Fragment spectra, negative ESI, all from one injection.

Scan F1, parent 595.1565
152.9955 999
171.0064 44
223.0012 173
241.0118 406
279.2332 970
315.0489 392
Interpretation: Formula candidates: C27H32O13P- (score 0.25, explains 100%). The spectrum may be mixed. Observed at 464 s. Collision energy 30.

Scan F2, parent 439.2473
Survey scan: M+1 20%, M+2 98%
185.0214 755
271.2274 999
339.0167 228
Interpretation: The ion is C20H40O8P-. This ion alone may not settle the call. Observed at 465 s. Collision energy 30.
Fragment ions: 185.0214 C4H10O6P-; 271.2274 C16H31O3-

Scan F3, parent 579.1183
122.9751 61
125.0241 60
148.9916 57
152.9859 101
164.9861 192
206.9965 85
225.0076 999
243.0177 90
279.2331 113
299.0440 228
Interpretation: Formula candidates: C26H27O13S- (score 0.41, explains 91%). The spectrum may be mixed. Observed at 465 s. Collision energy 30.

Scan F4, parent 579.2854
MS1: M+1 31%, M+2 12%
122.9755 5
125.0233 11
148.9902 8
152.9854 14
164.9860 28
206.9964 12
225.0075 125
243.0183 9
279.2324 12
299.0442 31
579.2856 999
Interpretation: Probably SQMG 18:2, C27H48O11S, as [M-H]-. Observed at 465 s. Collision energy 30.
Fragment ions: 122.9755 C2H3O4S-; 125.0233 C6H5O3-; 148.9902 C4H5O4S-; 152.9854 C3H5O5S-; 164.9860 C4H5O5S-; 206.9964 C6H7O6S-; 225.0075 C6H9O7S-; 243.0183 C6H11O8S-; 279.2324 C18H31O2-; 299.0442 C9H15O9S-; 579.2856 C27H47O11S- precursor

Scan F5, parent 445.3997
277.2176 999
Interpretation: Likely multiply charged ion. This ion alone may not settle the call. The spectrum may be mixed. Observed at 474 s. Collision energy 30.

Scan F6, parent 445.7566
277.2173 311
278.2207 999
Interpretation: Likely multiply charged ion. This ion alone may not settle the call. The spectrum may be mixed. Observed at 475 s. Collision energy 30.

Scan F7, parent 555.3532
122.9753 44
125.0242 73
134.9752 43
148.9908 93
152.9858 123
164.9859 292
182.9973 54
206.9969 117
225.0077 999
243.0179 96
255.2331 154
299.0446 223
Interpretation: Formula candidates: C24H52N4O8P- (score 0.60, explains 100%). Assuming C24H52N4O8P-: main product ions: 255.2331 C16H31O2-, 243.0179 C8H8N2O5P-, 225.0077 C8H6N2O4P-, 182.9973 C6H4N2O3P-, 125.0242 C6H5O3-. The spectrum may be mixed. Observed at 479 s. Collision energy 30.

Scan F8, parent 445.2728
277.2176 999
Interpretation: Tentative composition C23H42O6P-. This ion alone may not settle the call. The spectrum may be mixed. Observed at 481 s. Collision energy 30.
Fragment ions: 277.2176 C18H29O2-

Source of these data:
Organism: Ipomoea batatas
MS platform: Shimadzu LCMS-9030
Sample: strain: Atacama; extract: 80% methanol; material: leaves; method: reversed-phase C18, negative mode, Shimadzu LCMS-9030 qTOF; sample source: leaves Biological Replication
Project: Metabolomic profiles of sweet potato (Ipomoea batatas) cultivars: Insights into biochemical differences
